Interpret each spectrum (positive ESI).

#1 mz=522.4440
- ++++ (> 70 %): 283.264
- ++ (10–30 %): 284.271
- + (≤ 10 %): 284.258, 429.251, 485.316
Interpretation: Formula candidates: C32H61NO2P+ 0.12. Retention time: 497 s.

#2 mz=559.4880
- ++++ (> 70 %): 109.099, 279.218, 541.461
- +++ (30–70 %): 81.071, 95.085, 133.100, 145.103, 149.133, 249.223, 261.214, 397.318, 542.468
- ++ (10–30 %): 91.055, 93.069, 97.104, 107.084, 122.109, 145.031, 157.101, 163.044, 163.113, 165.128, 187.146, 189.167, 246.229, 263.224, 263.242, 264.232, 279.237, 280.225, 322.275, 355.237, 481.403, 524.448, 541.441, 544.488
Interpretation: Small ions: 165.128 C11H17O+, 157.101 C12H13+, 149.133 C11H17+, 91.055 C7H7+. Possible markers: 91.055 (benzyl or tropylium). Retention time: 497 s.

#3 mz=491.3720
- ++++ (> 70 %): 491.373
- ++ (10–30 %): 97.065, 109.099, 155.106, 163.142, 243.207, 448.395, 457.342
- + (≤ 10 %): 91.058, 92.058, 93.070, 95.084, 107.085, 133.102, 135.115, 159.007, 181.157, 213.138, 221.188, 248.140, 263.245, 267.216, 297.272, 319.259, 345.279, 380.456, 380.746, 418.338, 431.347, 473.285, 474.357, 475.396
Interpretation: Small ions: 97.065 C6H9O+, 93.070 C7H9+. Retention time: 498 s.

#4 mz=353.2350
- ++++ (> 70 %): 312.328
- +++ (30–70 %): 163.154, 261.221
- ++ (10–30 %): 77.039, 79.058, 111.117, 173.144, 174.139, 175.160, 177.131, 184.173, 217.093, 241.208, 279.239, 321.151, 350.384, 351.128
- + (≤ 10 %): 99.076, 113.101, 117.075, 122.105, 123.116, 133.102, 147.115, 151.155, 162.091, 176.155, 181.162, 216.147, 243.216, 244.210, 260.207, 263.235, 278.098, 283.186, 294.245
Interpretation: Small ions: 133.102 C10H13+, 111.117 C8H15+, 77.039 C6H5+. Retention time: 498 s.

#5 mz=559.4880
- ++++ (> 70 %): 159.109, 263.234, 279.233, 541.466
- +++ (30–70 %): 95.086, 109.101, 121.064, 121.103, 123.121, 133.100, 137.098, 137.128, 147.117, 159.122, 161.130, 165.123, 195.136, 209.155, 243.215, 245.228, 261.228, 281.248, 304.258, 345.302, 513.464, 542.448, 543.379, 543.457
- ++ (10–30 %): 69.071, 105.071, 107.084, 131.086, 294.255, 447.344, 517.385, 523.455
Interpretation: Small ions: 165.123 C6H17N2O3+, 147.117 C11H15+, 131.086 C10H11+, 109.101 C8H13+, 95.086 C7H11+. Retention time: 498 s.

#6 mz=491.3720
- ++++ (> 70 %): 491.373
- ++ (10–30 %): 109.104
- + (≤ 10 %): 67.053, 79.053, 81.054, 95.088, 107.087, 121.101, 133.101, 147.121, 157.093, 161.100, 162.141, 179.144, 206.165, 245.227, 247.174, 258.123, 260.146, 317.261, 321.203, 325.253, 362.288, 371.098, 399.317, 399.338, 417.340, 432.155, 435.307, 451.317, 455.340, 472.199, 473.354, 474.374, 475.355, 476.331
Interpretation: Small ions: 133.101 C10H13+, 121.101 C9H13+. Retention time: 498 s.

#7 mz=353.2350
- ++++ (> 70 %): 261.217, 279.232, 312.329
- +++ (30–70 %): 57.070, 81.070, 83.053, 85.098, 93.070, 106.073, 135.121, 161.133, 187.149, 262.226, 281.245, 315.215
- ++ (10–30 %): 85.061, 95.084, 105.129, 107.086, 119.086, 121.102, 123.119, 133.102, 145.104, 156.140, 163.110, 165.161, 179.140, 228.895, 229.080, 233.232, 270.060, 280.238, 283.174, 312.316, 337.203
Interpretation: Small ions: 161.133 C12H17+, 133.102 C10H13+, 121.102 C9H13+, 119.086 C9H11+, 107.086 C8H11+, 93.070 C7H9+, 81.070 C6H9+, 57.070 C4H9+. Retention time: 498 s.

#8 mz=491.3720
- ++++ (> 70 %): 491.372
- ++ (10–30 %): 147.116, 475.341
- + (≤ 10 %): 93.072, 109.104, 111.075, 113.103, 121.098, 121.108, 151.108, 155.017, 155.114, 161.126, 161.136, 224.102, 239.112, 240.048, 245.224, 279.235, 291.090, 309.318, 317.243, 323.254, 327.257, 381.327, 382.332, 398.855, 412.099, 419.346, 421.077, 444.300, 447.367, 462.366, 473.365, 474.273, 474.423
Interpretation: Small ions: 151.108 C5H15N2O3+, 121.098 C4H13N2O2+. Retention time: 499 s.

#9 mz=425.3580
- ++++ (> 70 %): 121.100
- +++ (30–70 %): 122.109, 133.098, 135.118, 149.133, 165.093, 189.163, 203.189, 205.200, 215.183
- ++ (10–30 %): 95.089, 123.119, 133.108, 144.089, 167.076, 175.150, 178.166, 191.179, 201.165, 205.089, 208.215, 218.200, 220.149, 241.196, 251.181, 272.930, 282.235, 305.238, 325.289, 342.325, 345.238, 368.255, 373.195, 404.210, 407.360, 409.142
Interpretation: Small ions: 149.133 C11H17+. Retention time: 499 s.

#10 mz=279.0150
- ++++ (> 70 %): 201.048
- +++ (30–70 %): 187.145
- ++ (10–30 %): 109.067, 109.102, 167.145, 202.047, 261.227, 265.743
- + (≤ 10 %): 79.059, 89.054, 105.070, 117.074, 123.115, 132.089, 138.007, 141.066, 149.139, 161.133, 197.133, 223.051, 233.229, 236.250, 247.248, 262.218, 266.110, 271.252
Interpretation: No annotation. Retention time: 499 s.

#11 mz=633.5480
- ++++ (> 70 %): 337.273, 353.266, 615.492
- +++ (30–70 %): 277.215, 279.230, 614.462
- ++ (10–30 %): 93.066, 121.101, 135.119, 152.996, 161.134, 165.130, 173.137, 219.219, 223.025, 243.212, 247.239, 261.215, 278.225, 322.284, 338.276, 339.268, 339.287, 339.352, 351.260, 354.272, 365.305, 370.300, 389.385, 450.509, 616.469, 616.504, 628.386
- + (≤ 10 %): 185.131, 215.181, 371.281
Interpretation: Ion formula probably C40H73O5+. Retention time: 499 s.

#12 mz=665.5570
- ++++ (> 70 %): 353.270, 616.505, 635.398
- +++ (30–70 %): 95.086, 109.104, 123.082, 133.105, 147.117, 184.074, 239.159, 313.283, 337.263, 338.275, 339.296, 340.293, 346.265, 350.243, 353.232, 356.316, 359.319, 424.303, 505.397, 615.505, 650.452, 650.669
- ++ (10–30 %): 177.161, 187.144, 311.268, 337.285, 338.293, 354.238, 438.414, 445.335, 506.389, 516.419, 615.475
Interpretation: Small ions: 147.117 C11H15+, 95.086 C7H11+. Retention time: 500 s.

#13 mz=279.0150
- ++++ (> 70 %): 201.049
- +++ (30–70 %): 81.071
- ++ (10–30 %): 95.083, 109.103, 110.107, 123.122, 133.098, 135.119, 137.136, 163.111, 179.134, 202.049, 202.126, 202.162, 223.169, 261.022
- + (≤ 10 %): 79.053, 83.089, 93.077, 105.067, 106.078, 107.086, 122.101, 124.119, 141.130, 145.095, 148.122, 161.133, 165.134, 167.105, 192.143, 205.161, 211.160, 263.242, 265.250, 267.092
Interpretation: Not annotated. Retention time: 500 s.

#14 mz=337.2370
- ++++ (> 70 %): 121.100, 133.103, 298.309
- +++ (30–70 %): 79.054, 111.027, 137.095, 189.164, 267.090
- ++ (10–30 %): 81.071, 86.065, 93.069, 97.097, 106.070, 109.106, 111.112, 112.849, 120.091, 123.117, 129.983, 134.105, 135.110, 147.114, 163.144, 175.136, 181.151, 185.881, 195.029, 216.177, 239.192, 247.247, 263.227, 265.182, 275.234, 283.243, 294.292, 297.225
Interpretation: Ion formula probably C20H33O4+. This spectrum alone may not be enough to confirm it. Retention time: 500 s.

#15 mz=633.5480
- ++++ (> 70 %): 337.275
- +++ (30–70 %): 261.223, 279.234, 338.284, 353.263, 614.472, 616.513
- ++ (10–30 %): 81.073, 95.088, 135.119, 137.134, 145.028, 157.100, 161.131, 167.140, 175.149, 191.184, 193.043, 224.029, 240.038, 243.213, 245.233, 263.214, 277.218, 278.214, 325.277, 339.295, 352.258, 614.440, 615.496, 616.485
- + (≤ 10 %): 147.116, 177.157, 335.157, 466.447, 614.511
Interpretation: Ion formula probably C40H73O5+. Retention time: 500 s.

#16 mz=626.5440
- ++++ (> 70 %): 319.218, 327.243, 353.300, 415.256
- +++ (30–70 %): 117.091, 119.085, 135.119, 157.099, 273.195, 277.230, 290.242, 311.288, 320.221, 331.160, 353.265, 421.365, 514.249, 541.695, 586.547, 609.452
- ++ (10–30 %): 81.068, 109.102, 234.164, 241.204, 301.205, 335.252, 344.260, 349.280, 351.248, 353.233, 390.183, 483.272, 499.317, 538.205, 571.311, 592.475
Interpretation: Small ions: 119.085 C9H11+. Retention time: 500 s.

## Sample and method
Organism: Lecanicillium psalliotae
Mass spectrometer: Xevo TQ MS
Strain: H35
Medium: brown rice
Study: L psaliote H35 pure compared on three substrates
Tags: Hyperparasite fungi
